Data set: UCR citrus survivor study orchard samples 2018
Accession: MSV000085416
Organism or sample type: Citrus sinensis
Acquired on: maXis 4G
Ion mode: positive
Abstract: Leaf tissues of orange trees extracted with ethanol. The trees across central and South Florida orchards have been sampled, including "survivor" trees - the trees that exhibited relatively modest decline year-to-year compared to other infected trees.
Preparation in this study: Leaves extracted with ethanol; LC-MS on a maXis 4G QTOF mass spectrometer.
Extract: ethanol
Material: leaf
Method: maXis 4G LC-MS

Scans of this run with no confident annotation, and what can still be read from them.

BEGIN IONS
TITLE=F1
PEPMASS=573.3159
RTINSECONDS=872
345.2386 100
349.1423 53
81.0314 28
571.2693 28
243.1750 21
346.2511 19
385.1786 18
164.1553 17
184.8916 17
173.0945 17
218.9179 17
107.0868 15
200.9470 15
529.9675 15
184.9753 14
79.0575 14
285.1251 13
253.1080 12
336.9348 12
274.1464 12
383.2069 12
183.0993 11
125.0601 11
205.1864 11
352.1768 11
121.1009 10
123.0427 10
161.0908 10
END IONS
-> Small ions: 125.0601 C7H9O2+, 121.1009 C9H13+.

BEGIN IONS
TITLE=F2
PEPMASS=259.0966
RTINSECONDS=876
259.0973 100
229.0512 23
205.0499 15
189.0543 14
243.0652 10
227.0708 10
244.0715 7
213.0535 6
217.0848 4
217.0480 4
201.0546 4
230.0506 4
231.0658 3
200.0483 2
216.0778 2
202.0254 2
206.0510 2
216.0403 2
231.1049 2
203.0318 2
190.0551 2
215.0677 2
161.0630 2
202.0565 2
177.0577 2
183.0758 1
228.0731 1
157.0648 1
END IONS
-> Likely formula C15H14O4 ([M+H]+, ion C15H15O4+). Likely class: Coumarins and derivatives. Estimated probability 0.89.
Peak assignments: 259.0973 = C15H15O4+ precursor | 243.0652 = C14H11O4+ (loss of CH4) | 231.0658 = C13H11O4+ (loss of C2H4) | 227.0708 = C14H11O3+ (loss of CH4O) | 217.0848 = C13H13O3+ (loss of C2H2O) | 213.0535 = C13H9O3+ (loss of C2H6O) | 205.0499 = C11H9O4+ (loss of C4H6) | 201.0546 = C12H9O3+ (loss of C3H6O) | 189.0543 = C11H9O3+ (loss of C4H6O) | 157.0648 = C11H9O+
Ranked candidates for C15H14O4 [M+H]+: 24% Xanthoxyletin, COc1c2c(cc3oc(=O)ccc13)OC(C)(C)C=C2 | 7% 5-Methoxyseselin, COc1cc2c(c3oc(=O)ccc13)C=CC(C)(C)O2 | 69% other

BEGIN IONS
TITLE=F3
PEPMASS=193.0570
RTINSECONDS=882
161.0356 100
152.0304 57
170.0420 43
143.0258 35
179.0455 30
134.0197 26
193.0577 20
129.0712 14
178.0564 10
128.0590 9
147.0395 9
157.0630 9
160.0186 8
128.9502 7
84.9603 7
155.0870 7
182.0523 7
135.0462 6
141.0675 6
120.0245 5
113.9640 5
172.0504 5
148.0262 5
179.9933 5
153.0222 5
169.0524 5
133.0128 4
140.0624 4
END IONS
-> Probably not a sample metabolite as such: calcium adduct ion, CaC6H17O2S+. Estimated probability 0.60.

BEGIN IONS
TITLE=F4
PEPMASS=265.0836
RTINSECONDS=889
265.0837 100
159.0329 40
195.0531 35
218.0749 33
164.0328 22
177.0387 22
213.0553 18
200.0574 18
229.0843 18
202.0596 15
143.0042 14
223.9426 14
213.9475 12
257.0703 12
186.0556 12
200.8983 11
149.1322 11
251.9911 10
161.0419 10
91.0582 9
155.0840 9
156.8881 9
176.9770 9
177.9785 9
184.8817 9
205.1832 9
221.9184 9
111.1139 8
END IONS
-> Best ion formula, uncertain: C15H14NaO3+. This ion alone may not settle the call. Some main peaks are unassigned, so the spectrum may be mixed.

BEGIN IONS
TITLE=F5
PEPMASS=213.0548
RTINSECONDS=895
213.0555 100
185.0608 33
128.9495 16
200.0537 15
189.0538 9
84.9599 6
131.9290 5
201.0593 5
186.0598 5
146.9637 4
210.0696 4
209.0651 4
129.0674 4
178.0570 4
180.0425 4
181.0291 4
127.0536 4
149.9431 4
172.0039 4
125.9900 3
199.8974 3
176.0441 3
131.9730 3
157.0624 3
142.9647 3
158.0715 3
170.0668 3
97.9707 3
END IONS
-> Best ion formula, uncertain: C13H9O3+. This scan alone may not settle the call.

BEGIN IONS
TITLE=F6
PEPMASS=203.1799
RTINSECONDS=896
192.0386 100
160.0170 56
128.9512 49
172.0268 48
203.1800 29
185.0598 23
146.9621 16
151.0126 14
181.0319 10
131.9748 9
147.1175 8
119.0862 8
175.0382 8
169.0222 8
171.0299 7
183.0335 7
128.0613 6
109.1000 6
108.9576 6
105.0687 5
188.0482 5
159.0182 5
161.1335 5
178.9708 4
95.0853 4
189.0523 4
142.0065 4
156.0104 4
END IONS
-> Best ion formula, uncertain: C15H23+. This ion alone may not settle the call. Some main peaks are unassigned, so the spectrum may be mixed.

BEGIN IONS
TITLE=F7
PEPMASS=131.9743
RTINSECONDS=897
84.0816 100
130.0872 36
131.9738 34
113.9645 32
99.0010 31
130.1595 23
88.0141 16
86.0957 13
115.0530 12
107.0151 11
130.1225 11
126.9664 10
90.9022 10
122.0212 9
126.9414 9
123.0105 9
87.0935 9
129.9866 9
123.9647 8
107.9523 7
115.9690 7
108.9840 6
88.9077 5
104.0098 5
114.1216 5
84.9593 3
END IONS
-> Neutral losses: H2O to 113.9645.

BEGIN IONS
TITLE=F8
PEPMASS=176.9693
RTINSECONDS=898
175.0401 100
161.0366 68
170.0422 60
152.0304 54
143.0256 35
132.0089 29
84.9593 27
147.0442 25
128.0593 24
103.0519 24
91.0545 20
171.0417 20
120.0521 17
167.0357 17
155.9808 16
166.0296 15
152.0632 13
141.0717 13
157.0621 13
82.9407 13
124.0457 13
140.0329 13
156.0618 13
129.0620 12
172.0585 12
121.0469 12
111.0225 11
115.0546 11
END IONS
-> Unassigned.

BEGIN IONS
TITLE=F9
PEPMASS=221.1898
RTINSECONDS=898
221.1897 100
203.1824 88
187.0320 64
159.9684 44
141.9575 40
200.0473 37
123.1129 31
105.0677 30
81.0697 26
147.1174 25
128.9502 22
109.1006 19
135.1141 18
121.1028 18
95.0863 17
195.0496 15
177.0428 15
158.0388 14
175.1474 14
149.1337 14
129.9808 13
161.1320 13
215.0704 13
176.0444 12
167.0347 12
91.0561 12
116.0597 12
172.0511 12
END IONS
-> Composition C15H25O+; not identified further. Some main peaks are unassigned, so the spectrum may be mixed.

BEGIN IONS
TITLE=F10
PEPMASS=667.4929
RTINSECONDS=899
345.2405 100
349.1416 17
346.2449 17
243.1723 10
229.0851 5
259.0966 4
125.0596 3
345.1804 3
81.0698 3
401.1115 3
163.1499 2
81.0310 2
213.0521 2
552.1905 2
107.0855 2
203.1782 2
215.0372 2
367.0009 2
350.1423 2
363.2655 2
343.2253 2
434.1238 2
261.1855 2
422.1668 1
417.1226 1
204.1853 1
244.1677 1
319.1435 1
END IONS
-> Best ion formula, uncertain: C40H68NaO6+. Estimated probability 0.57.
Peak assignments: 345.2405 = C20H34NaO3+ | 243.1723 = C15H24NaO+ | 229.0851 = C14H13O3+

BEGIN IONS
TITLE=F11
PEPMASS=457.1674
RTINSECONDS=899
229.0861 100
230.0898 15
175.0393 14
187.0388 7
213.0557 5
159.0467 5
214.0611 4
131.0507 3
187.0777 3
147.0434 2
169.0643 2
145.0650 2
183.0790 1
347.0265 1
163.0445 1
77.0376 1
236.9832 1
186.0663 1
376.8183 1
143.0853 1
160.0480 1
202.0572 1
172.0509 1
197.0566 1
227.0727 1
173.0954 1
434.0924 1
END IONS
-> The ion at 229.0861 would be the monomer if this is a proton-bound dimer. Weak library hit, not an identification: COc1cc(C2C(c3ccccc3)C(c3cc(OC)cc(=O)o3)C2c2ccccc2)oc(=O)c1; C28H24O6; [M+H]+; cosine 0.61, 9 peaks.

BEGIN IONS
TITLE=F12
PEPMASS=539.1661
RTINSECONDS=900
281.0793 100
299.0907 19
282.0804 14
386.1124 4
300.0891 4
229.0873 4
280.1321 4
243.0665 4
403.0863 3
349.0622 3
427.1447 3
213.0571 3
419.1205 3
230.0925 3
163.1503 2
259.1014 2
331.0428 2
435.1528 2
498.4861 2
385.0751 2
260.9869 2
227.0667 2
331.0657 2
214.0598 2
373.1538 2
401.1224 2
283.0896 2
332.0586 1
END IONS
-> Composition C30H28NaO8+; not identified further. This scan alone may not settle the call. Estimated probability 0.92.
Peak assignments: 299.0907 = C17H15O5+

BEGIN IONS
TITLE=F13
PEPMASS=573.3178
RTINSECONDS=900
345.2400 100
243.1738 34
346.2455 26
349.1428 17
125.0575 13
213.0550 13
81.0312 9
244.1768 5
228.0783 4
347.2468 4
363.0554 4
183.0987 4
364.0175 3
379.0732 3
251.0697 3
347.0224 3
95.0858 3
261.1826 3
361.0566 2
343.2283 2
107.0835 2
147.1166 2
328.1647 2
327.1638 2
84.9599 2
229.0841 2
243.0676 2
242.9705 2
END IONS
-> Best ion formula, uncertain: C34H46NaO6+. Estimated probability 0.57.
Peak assignments: 349.1428 = C22H21O4+ | 345.2400 = C20H34NaO3+ | 243.1738 = C17H23O+ | 213.0550 = C13H9O3+ | 183.0987 = C8H16NaO3+ | 125.0575 = C5H10NaO2+ | 81.0312 = C3H6NaO+

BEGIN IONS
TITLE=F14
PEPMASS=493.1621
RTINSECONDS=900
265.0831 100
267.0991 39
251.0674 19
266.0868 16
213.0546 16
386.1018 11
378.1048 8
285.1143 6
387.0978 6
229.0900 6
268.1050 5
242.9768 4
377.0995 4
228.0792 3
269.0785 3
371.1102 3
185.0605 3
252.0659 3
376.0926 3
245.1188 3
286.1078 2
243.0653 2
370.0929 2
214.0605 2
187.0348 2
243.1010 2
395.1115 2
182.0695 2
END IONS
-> Best ion formula, uncertain: C29H26NaO6+. Estimated probability 0.69.
Peak assignments: 387.0978 = C25H16NaO3+ | 267.0991 = C15H16NaO3+ | 265.0831 = C15H14NaO3+ | 251.0674 = C14H12NaO3+ | 213.0546 = C13H9O3+
